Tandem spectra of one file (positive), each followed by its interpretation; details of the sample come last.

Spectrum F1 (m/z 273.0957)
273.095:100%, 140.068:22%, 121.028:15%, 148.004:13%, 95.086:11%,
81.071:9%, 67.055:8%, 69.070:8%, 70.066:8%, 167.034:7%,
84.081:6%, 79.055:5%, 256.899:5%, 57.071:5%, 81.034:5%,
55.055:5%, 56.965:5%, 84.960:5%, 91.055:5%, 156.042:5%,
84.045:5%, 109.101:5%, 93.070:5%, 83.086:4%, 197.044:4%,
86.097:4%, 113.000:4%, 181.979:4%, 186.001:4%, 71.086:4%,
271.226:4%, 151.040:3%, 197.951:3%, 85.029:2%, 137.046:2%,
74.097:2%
Fragments with one fitting formula: 109.101 C8H13+, 95.086 C7H11+, 93.070 C7H9+, 91.055 C7H7+, 86.097 C5H12N+, 85.029 C4H5O2+, 84.081 C5H10N+, 84.045 C4H6NO+, 83.086 C6H11+, 81.071 C6H9+, 81.034 C5H5O+, 79.055 C6H7+, 71.086 C5H11+, 70.066 C4H8N+, 69.070 C5H9+, 67.055 C5H7+, 57.071 C4H9+, 55.055 C4H7+. Often a marker: 91.055 (benzyl or tropylium), 86.097 (leucine or isoleucine immonium), 84.081 (lysine or pipecolate immonium); isomers are possible. No confident formula. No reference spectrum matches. Eluted at 1.5 min.

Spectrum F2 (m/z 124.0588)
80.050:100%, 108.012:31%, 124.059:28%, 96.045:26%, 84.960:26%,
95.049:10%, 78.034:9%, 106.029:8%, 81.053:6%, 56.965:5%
Best ion formula, uncertain: C6H7N2O+. What was isolated is the M+1 isotope of that ion. Eluted at 1.6 min.

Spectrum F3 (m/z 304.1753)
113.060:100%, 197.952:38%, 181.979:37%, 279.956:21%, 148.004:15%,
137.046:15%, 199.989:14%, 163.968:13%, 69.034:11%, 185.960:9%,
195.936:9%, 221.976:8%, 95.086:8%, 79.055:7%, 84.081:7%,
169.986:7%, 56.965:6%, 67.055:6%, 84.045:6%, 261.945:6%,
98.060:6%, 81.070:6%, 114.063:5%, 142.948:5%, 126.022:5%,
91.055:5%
Likely C=C(C)C(=O)OCCOCCOCCOC(=O)C(=C)C (C14H22O6, [M+NH4]+). Eluted at 1.5 min.

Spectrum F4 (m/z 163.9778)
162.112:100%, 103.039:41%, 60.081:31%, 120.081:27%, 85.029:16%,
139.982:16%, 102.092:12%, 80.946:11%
Ion formula C2H7KNO3S+; adduct and structure open. Another ion of the same compound would help confirm this. Some main peaks are unassigned, so the spectrum may be mixed. Eluted at 1.6 min.

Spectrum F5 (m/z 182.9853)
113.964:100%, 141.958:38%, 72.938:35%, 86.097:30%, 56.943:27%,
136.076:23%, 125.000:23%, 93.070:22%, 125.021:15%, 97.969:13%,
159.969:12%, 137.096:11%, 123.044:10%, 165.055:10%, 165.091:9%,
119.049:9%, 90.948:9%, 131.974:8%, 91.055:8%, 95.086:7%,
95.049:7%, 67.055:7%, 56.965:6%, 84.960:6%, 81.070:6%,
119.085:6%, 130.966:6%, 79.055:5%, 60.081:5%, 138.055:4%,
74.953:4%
Probably not a sample metabolite as such: iron adduct ion, FeC5H7N2O2+. Eluted at 1.5 min.

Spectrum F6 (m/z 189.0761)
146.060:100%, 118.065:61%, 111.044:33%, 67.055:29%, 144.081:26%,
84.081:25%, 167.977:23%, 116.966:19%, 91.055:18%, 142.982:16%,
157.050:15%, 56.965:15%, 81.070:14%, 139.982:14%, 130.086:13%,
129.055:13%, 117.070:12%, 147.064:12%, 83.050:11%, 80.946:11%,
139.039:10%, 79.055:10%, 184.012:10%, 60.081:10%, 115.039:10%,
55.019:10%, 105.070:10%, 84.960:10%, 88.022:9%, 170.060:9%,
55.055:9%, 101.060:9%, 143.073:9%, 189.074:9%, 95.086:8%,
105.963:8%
Mass differences fit CH4O to 157.050, C2H4O2 to 129.055. Fragments with one fitting formula: 118.065 C8H8N+, 115.039 C5H7O3+, 101.060 C5H9O2+, 84.081 C5H10N+, 83.050 C5H7O+, 81.070 C6H9+, 79.055 C6H7+, 67.055 C5H7+, 55.055 C4H7+, 55.019 C3H3O+. Often a marker: 84.081 (lysine or pipecolate immonium); isomers are possible. No confident formula. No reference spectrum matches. Eluted at 1.6 min.

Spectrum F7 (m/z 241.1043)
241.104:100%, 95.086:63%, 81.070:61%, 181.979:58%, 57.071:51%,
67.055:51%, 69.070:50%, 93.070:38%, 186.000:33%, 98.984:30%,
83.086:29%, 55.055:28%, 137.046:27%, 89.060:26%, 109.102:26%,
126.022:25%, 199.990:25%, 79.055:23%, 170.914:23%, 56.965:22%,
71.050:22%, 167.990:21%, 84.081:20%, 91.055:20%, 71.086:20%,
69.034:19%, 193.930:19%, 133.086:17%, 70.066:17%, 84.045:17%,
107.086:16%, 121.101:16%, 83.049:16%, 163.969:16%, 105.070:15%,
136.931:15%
Fragments with one fitting formula: 109.102 C8H13+, 105.070 C8H9+, 95.086 C7H11+, 91.055 C7H7+, 89.060 C4H9O2+, 83.086 C6H11+, 83.049 C5H7O+, 81.070 C6H9+, 79.055 C6H7+, 71.086 C5H11+, 71.050 C4H7O+, 69.070 C5H9+, 69.034 C4H5O+, 67.055 C5H7+, 57.071 C4H9+, 55.055 C4H7+. Often a marker: 91.055 (benzyl or tropylium), 89.060 (polyethylene glycol unit); isomers are possible. No confident formula. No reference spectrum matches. Eluted at 1.6 min.

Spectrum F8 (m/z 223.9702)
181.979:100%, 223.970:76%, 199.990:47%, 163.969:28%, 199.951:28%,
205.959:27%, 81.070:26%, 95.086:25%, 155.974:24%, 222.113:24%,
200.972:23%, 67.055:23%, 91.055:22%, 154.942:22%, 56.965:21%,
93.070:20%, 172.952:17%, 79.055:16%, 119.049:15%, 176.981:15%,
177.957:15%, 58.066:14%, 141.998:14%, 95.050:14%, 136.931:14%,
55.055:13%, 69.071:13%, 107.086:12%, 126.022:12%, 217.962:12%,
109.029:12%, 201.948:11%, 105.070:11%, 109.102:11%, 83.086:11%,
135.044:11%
Mass differences fit H2O to 205.959. No confident formula. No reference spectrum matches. Eluted at 1.5 min.

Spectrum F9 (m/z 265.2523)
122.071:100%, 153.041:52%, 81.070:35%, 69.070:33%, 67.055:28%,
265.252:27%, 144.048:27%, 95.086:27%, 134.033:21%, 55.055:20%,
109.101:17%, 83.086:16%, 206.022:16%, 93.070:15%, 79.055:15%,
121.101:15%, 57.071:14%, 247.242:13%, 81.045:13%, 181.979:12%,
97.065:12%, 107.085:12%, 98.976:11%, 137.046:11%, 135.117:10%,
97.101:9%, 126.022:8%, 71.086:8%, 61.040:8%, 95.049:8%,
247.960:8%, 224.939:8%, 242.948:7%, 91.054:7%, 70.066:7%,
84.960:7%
Ion formula C18H33O+; adduct and structure open. Eluted at 1.5 min.
Assigned peaks: 55.055 C4H7+ | 57.071 C4H9+ | 67.055 C5H7+ | 69.070 C5H9+ | 71.086 C5H11+ | 79.055 C6H7+ | 81.070 C6H9+ | 83.086 C6H11+ | 91.054 C7H7+ | 93.070 C7H9+ | 95.049 C6H7O+ | 95.086 C7H11+ | 97.065 C6H9O+ | 97.101 C7H13+ | 107.085 C8H11+ | 109.101 C8H13+ | 121.101 C9H13+ | 135.117 C10H15+ | 247.242 C18H31+ loss of H2O | 265.252 precursor

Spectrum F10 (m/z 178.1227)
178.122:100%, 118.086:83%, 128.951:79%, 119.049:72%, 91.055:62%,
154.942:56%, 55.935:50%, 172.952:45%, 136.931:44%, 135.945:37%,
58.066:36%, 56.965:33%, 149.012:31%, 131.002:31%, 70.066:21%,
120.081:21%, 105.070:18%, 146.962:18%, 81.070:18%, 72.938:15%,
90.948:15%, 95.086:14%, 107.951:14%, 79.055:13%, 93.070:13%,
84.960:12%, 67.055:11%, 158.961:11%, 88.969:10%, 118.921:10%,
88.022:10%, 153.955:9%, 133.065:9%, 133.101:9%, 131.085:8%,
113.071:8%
Best ion formula, uncertain: C11H16NO+. This scan alone may not settle the call. Some main peaks are unassigned, so the spectrum may be mixed. Eluted at 1.5 min.

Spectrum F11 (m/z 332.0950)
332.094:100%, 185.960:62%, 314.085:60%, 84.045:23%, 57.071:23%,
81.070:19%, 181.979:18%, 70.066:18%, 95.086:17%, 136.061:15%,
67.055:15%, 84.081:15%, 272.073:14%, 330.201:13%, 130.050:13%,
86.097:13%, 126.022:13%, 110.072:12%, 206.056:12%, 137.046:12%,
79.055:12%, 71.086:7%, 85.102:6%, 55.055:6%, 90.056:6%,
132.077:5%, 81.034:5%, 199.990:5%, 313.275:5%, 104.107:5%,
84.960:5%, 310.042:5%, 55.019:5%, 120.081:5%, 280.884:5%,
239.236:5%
Best ion formula, uncertain: C11H19NNaO9+. This scan alone may not settle the call. Eluted at 1.5 min.
Assigned peaks: 55.019 C3H3O+ | 55.055 C4H7+ | 57.071 C4H9+ | 67.055 C5H7+ | 70.066 C4H8N+ | 71.086 C5H11+ | 79.055 C6H7+ | 81.034 C5H5O+ | 81.070 C6H9+ | 84.045 C4H6NO+ | 84.081 C5H10N+ | 85.102 C6H13+ | 86.097 C5H12N+ | 90.056 C3H8NO2+ | 95.086 C7H11+ | 104.107 C5H14NO+ | 120.081 C8H10N+ | 130.050 C5H8NO3+ | 136.061 C4H10NO4+ | 137.046 C4H9O5+ | 314.085 C11H17NNaO8+ loss of H2O | 332.094 precursor

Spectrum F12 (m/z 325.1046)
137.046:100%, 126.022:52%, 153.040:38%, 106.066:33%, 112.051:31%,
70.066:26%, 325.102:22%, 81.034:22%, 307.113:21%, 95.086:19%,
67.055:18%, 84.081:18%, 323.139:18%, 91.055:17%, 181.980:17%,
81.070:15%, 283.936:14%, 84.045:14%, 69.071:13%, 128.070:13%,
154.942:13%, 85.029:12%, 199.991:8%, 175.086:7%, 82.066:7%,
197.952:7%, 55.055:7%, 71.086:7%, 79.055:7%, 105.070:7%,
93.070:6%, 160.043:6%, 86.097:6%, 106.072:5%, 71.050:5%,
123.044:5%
Fragments with one fitting formula: 112.051 C4H6N3O+, 106.066 C7H8N+, 105.070 C8H9+, 95.086 C7H11+, 93.070 C7H9+, 91.055 C7H7+, 86.097 C5H12N+, 85.029 C4H5O2+, 84.081 C5H10N+, 84.045 C4H6NO+, 82.066 C5H8N+, 81.070 C6H9+, 81.034 C5H5O+, 79.055 C6H7+, 71.086 C5H11+, 71.050 C4H7O+, 70.066 C4H8N+, 69.071 C5H9+, 67.055 C5H7+, 55.055 C4H7+. Often a marker: 91.055 (benzyl or tropylium), 84.081 (lysine or pipecolate immonium), 70.066 (proline immonium); isomers are possible. No confident formula. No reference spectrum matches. Eluted at 1.5 min.

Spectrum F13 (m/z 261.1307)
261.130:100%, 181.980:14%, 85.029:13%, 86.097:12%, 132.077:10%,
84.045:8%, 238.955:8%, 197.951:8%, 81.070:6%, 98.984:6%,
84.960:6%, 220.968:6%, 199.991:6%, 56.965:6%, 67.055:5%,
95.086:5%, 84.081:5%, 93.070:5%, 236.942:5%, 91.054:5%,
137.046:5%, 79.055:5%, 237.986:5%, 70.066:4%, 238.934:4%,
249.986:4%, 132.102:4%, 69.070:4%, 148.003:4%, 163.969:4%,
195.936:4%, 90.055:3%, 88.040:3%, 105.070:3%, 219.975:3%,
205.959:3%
Fragments with one fitting formula: 105.070 C8H9+, 95.086 C7H11+, 93.070 C7H9+, 91.054 C7H7+, 90.055 C3H8NO2+, 88.040 C3H6NO2+, 86.097 C5H12N+, 84.081 C5H10N+, 84.045 C4H6NO+, 81.070 C6H9+, 79.055 C6H7+, 69.070 C5H9+, 67.055 C5H7+. Often a marker: 91.054 (benzyl or tropylium), 86.097 (leucine or isoleucine immonium), 84.081 (lysine or pipecolate immonium); isomers are possible. No confident formula. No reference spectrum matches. Eluted at 1.5 min.

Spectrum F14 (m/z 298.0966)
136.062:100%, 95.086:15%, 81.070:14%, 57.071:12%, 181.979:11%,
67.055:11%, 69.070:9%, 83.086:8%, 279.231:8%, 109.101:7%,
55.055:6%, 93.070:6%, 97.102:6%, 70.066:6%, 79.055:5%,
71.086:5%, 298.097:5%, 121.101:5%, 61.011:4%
Likely 5'-methylthioadenosine, CSCC1OC(n2cnc3c(N)ncnc32)C(O)C1O (C11H15N5O3S, [M+H]+). Eluted at 1.5 min.
Assigned peaks: 55.055 C4H7+ | 57.071 C4H9+ | 61.011 C2H5S+ | 67.055 C5H7+ | 69.070 C5H9+ | 70.066 C4H8N+ | 71.086 C5H11+ | 79.055 C6H7+ | 81.070 C6H9+ | 83.086 C6H11+ | 93.070 C7H9+ | 95.086 C7H11+ | 97.102 C7H13+ | 109.101 C8H13+ | 136.062 C5H6N5+ protonated adenine | 298.097 precursor
Candidates for C11H15N5O3S [M+H]+, with the chance of each: 5'-methylthioadenosine, CSCC1OC(n2cnc3c(N)ncnc32)C(O)C1O (0.79) | not listed (0.21)

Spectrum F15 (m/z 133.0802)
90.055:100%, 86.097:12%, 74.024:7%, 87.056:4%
Likely Creatine, CN(CC(=O)O)C(=N)N (C4H9N3O2, [M+H]+). What was isolated is the M+1 isotope of that ion. Eluted at 1.6 min.

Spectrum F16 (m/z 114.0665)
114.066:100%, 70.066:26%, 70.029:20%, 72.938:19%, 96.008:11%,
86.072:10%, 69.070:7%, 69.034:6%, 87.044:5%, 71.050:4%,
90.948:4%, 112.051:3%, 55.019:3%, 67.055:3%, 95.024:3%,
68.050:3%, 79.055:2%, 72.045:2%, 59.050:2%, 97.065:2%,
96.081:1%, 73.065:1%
Best ion formula, uncertain: C4H8N3O+. Eluted at 1.6 min.

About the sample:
Organism or sample type: Mus musculus
Mass spectrometer: Q Exactive
This injection: latitude and longitude as deposited: 35.19 N, 97.44 W; method: C8 column, positive mode, Q Exactive; extract: methanol-water (1:1); treatment: carnitine; material: heart slices
Study: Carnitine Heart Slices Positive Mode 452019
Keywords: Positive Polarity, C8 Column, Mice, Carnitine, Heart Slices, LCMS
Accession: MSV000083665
